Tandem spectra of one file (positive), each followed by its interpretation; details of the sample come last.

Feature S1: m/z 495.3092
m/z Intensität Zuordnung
97.1074 74
98.9840 132 H4O4P+
155.0097 1000 C3H8O5P+
173.0196 402
229.0464 603 C6H14O7P+
247.0569 231 C6H16O8P+
249.2606 152
305.2869 94
327.2907 116 C20H39O3+
495.3093 835
Which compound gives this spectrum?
Ion formula probably C24H48O8P+. A better scan would help confirm this. Observed at 8.6 min.

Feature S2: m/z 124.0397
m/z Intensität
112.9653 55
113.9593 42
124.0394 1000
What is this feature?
Ion formula C6H6NO2+; adduct and structure open. A better scan would help confirm this. Observed at 8.9 min.

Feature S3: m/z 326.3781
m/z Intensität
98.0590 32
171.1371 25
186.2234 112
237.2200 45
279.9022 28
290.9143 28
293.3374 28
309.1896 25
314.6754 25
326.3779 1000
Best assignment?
Ion formula probably C22H48N+. Observed at 8.8 min.

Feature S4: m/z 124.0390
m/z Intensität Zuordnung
80.0487 178 C5H6N+ (CO2 lost)
99.9502 97
124.0388 1000 C6H6NO2+ precursor
Which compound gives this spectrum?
Tentatively nicotinic acid, O=C(O)c1cccnc1 (C6H5NO2, [M+H]+). A better scan would help confirm this. Observed at 8.8 min.
Ranked candidates for C6H5NO2 [M+H]+: nicotinic acid, O=C(O)c1cccnc1: 0.57; Isonicotinic acid, O=C(O)c1ccncc1: 0.03; other: 0.40

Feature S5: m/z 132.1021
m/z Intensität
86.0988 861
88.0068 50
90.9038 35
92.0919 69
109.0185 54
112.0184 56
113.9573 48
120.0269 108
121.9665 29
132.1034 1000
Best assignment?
Ion formula C6H14NO2+; adduct and structure open. Observed at 8.8 min.

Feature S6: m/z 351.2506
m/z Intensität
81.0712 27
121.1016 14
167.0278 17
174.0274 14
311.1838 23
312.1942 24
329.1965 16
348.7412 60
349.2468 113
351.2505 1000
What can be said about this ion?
Ion formula C19H36NaO4+; adduct and structure open. This ion alone may not settle the call. Observed at 8.8 min.

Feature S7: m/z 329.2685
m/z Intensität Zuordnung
81.0701 218 C6H9+
95.0853 295 C7H11+
121.1019 467 C9H13+
135.1176 316 C10H15+
137.1335 249 C10H17+
219.2121 543 C16H27+
237.2216 876 C16H29O+ (C3H8O3 lost)
311.2566 617
327.3822 1000
329.2673 259 C19H37O4+ precursor
What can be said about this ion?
Ion formula C19H37O4+; adduct and structure open. A better scan would help confirm this. Observed at 8.7 min.

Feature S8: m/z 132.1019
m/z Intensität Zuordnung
86.0974 1000 C5H12N+ (CH2O2 lost)
87.1038 163
90.9065 31
97.0110 64
129.0385 63
132.1012 511 C6H14NO2+ precursor
Annotation?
Tentatively Leucine, CC(C)CC(N)C(=O)O or a related isomer (C6H13NO2, [M+H]+). Class: Carboxylic acids and derivatives. Observed at 8.9 min.
Ranked candidates for C6H13NO2 [M+H]+: Leucine, CC(C)CC(N)C(=O)O: 0.60; Isoleucine, CCC(C)C(N)C(=O)O: 0.09; other: 0.31

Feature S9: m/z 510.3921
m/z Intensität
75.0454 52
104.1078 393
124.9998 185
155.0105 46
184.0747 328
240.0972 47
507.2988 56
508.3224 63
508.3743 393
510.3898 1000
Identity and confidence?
C26H57NO6P+; most likely C26H56NO6P as [M+H]+. No structure assigned. Observed at 8.8 min.

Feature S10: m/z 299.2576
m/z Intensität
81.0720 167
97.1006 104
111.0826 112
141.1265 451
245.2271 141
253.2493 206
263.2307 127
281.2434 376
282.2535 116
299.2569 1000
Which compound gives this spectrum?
Ion formula C18H35O3+; adduct and structure open. Observed at 8.8 min.

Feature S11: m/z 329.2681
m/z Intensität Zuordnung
77.0069 110
121.1025 142
135.1173 176 C10H15+
219.2113 498 C16H27+
237.2228 876 C16H29O+ (C3H8O3 lost)
238.2225 160
255.2314 96 C16H31O2+ (C3H6O2 lost)
311.2570 1000 C19H35O3+ (H2O lost)
327.3784 314
329.2668 368 C19H37O4+ precursor
What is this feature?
Probably MG 16:1, C19H36O4, as [M+H]+. Observed at 8.7 min.

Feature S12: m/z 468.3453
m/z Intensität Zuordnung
142.0265 33 C2H9NO4P+
283.1749 51
294.3154 47 C20H40N+
327.3264 41 C21H43O2+
425.3013 279 C21H46O6P+ (C2H5N lost)
426.3089 50
450.3332 188 C23H49NO5P+ (H2O lost)
451.3420 34
466.3313 95
468.3441 1000 C23H51NO6P+ precursor
Which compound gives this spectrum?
A weak lead: LPE O-18:0, C23H50NO6P, [M+H]+. Observed at 8.6 min.

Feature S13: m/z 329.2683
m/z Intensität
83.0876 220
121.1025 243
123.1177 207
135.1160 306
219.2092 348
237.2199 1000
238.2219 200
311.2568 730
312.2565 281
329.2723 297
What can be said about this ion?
Ion formula C19H37O4+; adduct and structure open. A better scan would help confirm this. Observed at 8.9 min.

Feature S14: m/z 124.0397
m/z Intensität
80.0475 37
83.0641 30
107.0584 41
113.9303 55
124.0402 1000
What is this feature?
Ion formula C6H6NO2+; adduct and structure open. A better scan would help confirm this. Observed at 8.8 min.

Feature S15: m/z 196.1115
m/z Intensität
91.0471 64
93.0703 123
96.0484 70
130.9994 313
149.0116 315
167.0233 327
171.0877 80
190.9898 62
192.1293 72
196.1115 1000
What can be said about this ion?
Small ions: 93.0703 C7H9+. No confident formula. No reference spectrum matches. Observed at 8.6 min.

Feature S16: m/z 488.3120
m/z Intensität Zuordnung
120.9664 60
176.9918 172 C3H7NaO5P+
195.0020 56
312.3342 52
427.2597 86 C21H41NaO5P+ (C2H7NO lost)
445.2687 452 C21H43NaO6P+ (C2H5N lost)
446.2713 130
447.2786 61
485.2996 56
488.3108 1000 C23H48NNaO6P+ precursor
Annotation?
A weak lead: LPE O-18:1, C23H48NO6P, [M+Na]+. Observed at 8.7 min.

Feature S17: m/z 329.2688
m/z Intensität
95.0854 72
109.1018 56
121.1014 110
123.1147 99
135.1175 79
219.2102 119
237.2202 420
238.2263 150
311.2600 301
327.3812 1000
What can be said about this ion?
Ion formula C19H37O4+; adduct and structure open. A better scan would help confirm this. Some main peaks are unassigned, so the spectrum may be mixed. Observed at 8.7 min.

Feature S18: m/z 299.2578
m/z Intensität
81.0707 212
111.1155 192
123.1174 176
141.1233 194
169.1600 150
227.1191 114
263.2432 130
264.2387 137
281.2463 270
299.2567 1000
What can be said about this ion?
Ion formula C18H35O3+; adduct and structure open. Observed at 8.8 min.

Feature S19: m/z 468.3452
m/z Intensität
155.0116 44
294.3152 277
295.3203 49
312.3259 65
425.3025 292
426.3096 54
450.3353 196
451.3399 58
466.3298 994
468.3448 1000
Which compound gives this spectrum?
Ion formula C23H51NO6P+; adduct and structure open. Observed at 8.6 min.

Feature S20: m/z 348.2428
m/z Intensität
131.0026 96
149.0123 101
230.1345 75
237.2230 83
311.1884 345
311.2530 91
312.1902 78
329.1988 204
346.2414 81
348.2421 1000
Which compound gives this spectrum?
No confident formula. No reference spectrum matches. Observed at 8.8 min.

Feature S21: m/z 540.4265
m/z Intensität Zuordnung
123.1164 53 C9H15+
184.0717 72
283.2617 146
300.2907 69 C18H38NO2+
313.2687 107
340.3224 501 C21H42NO2+
341.3254 121
369.2926 41
459.3202 46
540.4262 1000 C31H58NO6+ precursor
What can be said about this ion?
Ion formula probably C31H58NO6+. Observed at 8.7 min.

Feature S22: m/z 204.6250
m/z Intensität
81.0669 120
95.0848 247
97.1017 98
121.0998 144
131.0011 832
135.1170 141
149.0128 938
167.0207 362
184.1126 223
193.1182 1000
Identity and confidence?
No confident formula. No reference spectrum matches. Observed at 8.9 min.

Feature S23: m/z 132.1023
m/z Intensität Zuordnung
86.0974 959 C5H12N+ (CH2O2 lost)
90.9500 53
100.0153 53
109.0209 77
111.0204 224
112.0261 67
113.9532 46
132.1035 1000 C6H14NO2+ precursor
Best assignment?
Tentatively Leucine, CC(C)CC(N)C(=O)O or a related isomer (C6H13NO2, [M+H]+). Class: Carboxylic acids and derivatives. A better scan would help confirm this. Observed at 8.9 min.
Ranked candidates for C6H13NO2 [M+H]+: Leucine, CC(C)CC(N)C(=O)O: 0.55; Isoleucine, CCC(C)C(N)C(=O)O: 0.07; other: 0.38

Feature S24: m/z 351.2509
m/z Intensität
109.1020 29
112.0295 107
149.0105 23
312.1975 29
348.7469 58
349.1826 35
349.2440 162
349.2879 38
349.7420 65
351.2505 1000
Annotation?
Small ions: 109.1020 C8H13+. No confident formula. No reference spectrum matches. Observed at 8.7 min.

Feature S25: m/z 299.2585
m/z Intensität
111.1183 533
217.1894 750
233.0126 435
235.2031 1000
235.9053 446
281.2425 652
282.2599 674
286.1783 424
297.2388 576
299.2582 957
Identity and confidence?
Ion formula probably C18H35O3+. Some main peaks are unassigned, so the spectrum may be mixed. Observed at 8.9 min.

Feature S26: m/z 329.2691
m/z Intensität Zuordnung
81.0718 312
83.0865 251 C6H11+
95.0863 174 C7H11+
97.1035 167
121.1013 144 C9H13+
135.1174 352 C10H15+
219.2105 662 C16H27+
237.2208 1000 C16H29O+ (C3H8O3 lost)
255.2298 198
311.2576 677 C19H35O3+ (H2O lost)
What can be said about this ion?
Ion formula C19H37O4+; adduct and structure open. A better scan would help confirm this. Observed at 8.8 min.

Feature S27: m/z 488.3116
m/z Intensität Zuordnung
172.9526 35
176.9915 189
179.1068 47 C11H15O2+
312.3308 29
427.2617 96
445.2687 446 C21H43NaO6P+ (C2H5N lost)
446.2726 40
467.1514 30
485.3319 97
488.3101 1000 C23H48NNaO6P+ precursor
Best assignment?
Probably LPE O-18:1, C23H48NO6P, as [M+Na]+. Observed at 8.7 min.

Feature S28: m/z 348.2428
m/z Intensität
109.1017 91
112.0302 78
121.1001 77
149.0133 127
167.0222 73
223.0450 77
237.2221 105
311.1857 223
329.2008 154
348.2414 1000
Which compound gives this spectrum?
Small ions: 109.1017 C8H13+. No confident formula. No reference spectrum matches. Observed at 8.9 min.

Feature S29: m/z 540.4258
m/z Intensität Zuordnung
102.0910 33 C5H12NO+
123.1168 106 C9H15+
283.2628 233 C18H35O2+
284.2678 37
313.2720 61
340.3201 506 C21H42NO2+
341.3233 133
366.3338 35
422.4019 23 C27H52NO2+
540.4260 1000 C31H58NO6+ precursor
What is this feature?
C31H58NO6+; most likely C31H57NO6 as [M+H]+. No structure assigned. Class: Fatty Acyls. Observed at 8.7 min.
Ranked candidates for C31H57NO6 [M+H]+: CCCCCCCCCCCCCCCC(=O)OCCN1C(C)(C)CC(OC(=O)CCC(=O)O)CC1(C)C (in silico): 0.23; other: 0.77

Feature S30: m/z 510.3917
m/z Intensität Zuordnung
86.0982 53
104.1076 337 C5H14NO+
125.0008 83 C2H6O4P+
166.0650 33
181.0297 23
184.0738 215 C5H15NO4P+
240.1004 39 C8H19NO5P+
508.3770 558
510.3914 1000 C26H57NO6P+ precursor
Best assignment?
Ion formula C26H57NO6P+; adduct and structure open. Class: Glycerophospholipids. Observed at 8.8 min.

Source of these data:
Source: Mus musculus
Instrument: maXis
Preparation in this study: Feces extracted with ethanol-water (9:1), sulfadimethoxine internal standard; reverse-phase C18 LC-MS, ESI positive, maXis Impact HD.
Genotype: wild type
Strain: C57Bl/6
Method: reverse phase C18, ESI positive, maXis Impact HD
Material: feces
Extract: ethanol-water (9:1)
Antibiotics: none
Treatment: high-fat diet
Time: 6 months
Health: obese only
Project: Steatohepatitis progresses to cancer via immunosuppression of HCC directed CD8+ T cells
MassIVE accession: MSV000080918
